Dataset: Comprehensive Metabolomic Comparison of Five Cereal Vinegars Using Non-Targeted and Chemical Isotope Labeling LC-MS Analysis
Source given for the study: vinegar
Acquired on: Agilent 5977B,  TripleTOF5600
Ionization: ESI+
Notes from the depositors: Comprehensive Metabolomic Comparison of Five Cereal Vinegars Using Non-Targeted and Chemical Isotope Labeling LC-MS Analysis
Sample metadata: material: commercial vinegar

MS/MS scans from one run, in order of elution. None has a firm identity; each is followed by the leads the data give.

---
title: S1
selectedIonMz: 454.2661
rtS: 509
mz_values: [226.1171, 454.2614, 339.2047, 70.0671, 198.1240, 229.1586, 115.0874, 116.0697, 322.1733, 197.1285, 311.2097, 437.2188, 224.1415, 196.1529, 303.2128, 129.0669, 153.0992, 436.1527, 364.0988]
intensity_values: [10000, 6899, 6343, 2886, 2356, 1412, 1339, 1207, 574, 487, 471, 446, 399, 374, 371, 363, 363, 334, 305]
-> Small ions: 116.0697 C5H10NO2+, 115.0874 C5H11N2O+. No formula scored well. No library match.

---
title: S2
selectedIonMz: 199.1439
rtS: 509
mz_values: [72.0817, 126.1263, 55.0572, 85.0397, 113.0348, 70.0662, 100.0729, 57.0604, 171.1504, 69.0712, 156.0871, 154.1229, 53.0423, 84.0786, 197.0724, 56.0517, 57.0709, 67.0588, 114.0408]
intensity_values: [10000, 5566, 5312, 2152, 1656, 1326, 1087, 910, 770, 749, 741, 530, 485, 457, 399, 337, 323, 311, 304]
assignment: ["C4H10N+", null, null, "C3H5N2O+", "C4H5N2O2+ (C6H14 lost)", "C4H8N+", null, null, "C9H19N2O+ (CO lost)", "C5H9+", null, "C9H16NO+ (CH3NO lost)", null, null, null, null, null, null, null]
-> Likely formula C10H18N2O2 ([M+H]+, ion C10H19N2O2+). A better scan would help confirm this.
Candidates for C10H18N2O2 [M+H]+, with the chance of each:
3,6-Diisopropylpiperazine-2,5-dione, CC(C)C1NC(=O)C(C(C)C)NC1=O (46%)
other (54%)

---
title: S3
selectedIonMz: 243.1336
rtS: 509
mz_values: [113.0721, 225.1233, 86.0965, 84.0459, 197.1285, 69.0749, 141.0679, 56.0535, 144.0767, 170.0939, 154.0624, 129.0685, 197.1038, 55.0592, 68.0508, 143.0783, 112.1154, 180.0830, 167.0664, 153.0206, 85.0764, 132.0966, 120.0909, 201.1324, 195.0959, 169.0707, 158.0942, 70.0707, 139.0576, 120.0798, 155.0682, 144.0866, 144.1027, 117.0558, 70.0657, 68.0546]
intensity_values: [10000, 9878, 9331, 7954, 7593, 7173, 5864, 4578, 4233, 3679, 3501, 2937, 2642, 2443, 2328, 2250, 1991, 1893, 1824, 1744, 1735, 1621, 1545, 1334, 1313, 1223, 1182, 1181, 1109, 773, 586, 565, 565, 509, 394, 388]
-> Likely formula C11H18N2O4 ([M+H]+, ion C11H19N2O4+).

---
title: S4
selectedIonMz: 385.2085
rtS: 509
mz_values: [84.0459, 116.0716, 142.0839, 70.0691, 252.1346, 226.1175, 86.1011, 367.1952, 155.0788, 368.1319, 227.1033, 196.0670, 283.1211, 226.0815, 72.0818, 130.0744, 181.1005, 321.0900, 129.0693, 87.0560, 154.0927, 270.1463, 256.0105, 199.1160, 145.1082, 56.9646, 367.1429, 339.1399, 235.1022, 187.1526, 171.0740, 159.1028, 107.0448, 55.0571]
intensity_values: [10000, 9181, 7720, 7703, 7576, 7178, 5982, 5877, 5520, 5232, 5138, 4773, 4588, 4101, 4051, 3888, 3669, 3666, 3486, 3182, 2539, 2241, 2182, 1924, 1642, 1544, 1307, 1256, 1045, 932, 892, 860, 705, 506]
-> Small ions: 116.0716 C5H10NO2+, 87.0560 C3H7N2O+, 72.0818 C4H10N+. No formula scored well. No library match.

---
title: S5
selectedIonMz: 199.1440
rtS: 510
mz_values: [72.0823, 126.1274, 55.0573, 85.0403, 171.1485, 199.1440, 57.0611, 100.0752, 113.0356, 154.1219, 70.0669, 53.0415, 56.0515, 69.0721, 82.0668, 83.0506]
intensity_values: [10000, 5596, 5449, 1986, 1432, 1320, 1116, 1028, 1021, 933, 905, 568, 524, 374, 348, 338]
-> Ion formula C10H19N2O2+; adduct and structure open. A better scan would help confirm this. Much of the strong signal is not assigned to this ion.

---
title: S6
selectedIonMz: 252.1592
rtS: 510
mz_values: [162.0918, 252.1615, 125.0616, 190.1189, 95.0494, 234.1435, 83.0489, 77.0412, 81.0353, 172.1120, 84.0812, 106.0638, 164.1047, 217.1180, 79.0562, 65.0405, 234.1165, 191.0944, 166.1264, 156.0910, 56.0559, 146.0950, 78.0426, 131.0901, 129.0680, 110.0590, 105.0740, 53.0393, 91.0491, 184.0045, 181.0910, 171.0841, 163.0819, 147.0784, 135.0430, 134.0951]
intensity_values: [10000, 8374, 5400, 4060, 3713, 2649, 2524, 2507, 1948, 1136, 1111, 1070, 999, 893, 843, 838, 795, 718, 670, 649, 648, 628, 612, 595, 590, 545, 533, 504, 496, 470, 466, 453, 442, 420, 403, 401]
assignment: ["C10H12NO+ (C4H10O2 lost)", "precursor", null, null, "C6H7O+", null, "C5H7O+", null, null, "C12H14N+ (C2H8O3 lost)", "C5H10N+", null, null, null, null, null, null, null, null, null, null, null, null, null, null, "C6H8NO+", null, "C4H5+", null, null, null, null, null, null, "C8H7O2+", null]
-> Likely formula C14H21NO3 ([M+H]+, ion C14H22NO3+).

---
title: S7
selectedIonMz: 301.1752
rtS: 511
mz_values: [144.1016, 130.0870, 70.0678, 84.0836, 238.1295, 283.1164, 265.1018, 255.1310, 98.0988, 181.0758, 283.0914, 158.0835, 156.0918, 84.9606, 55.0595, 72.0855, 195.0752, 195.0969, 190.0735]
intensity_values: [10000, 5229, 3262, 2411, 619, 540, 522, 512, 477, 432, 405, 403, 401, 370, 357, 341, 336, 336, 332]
assignment: ["C7H14NO2+", "C6H12NO2+", null, null, null, null, null, null, null, null, null, null, null, null, null, null, null, null, null]
-> Tentative composition C14H25N2O5+. A better scan would help confirm this.

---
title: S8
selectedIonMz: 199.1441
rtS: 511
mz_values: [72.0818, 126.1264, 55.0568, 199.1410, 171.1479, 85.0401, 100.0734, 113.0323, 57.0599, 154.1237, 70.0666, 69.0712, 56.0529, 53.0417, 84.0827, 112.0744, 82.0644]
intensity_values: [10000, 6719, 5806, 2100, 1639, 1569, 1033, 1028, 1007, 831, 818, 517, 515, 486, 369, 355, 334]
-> Ion formula C10H19N2O2+; adduct and structure open. A better scan would help confirm this.

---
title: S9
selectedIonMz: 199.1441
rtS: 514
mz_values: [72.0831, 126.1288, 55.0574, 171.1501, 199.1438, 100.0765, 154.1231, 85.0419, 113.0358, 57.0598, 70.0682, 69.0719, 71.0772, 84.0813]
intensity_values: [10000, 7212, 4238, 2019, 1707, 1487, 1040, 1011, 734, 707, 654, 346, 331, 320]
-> Precursor loses CO to 171.1501, CH3NO to 154.1231. Small ions: 126.1288 C8H16N+, 100.0765 C5H10NO+. No formula scored well. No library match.

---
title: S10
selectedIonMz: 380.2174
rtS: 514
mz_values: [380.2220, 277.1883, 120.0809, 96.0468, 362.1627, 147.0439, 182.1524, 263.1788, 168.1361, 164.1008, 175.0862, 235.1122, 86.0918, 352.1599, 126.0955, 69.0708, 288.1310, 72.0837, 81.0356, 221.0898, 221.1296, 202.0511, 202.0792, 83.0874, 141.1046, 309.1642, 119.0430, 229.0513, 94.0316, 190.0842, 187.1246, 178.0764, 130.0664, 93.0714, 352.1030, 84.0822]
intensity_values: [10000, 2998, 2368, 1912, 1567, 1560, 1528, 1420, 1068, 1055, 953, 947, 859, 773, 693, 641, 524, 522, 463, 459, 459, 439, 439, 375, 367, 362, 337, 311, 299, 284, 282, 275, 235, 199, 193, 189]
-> Small ions: 130.0664 C9H8N+, 120.0809 C8H10N+, 69.0708 C5H9+. Often a marker: 120.0809 (phenylalanine immonium); isomers are possible. No formula scored well. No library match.

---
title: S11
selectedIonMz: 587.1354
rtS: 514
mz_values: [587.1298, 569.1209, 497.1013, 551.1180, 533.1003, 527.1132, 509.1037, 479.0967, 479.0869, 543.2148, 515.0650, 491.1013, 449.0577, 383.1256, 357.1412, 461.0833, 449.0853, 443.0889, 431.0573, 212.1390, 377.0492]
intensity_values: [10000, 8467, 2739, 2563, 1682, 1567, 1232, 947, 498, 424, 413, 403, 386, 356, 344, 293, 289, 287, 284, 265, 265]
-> Precursor loses 2 H2O to 551.1180, C2H4O2 to 527.1132. No formula scored well. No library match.

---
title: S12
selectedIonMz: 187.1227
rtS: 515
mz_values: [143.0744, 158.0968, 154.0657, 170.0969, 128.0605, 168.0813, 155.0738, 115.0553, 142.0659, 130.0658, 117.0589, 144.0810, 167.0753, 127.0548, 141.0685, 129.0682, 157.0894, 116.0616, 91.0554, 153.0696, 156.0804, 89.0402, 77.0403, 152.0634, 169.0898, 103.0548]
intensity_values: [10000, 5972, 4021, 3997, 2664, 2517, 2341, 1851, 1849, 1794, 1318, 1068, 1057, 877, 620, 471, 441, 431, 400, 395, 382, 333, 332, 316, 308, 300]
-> Likely formula C12H14N2 ([M+H]+, ion C12H15N2+).

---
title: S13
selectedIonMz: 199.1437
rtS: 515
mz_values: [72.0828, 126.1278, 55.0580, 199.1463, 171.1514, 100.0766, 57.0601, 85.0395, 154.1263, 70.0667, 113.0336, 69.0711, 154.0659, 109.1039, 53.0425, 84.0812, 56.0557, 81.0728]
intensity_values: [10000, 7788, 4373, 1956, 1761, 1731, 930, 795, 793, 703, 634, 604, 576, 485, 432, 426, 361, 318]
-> Ion formula C10H19N2O2+; adduct and structure open. A better scan would help confirm this. Much of the strong signal is not assigned to this ion.

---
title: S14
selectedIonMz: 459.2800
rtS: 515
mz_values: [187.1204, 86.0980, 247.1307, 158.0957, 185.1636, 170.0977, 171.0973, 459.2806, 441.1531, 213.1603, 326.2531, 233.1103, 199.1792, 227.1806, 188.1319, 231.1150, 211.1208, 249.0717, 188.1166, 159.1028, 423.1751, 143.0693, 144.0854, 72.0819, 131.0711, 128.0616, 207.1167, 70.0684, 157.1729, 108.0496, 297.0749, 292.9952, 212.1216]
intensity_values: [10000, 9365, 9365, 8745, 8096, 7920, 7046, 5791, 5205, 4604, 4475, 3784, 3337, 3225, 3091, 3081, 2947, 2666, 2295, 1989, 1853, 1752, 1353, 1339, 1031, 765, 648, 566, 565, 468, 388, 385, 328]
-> Small ions: 170.0977 C12H12N+, 72.0819 C4H10N+. No formula scored well. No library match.

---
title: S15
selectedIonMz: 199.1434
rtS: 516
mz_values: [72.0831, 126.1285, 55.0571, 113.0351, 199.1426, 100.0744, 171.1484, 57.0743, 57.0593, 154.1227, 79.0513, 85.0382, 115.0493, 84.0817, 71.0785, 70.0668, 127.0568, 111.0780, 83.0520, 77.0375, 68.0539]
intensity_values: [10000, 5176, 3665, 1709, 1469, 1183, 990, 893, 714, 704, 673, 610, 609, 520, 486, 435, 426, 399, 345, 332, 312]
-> Tentative composition C10H19N2O2+. A better scan would help confirm this. Much of the strong signal is not assigned to this ion.
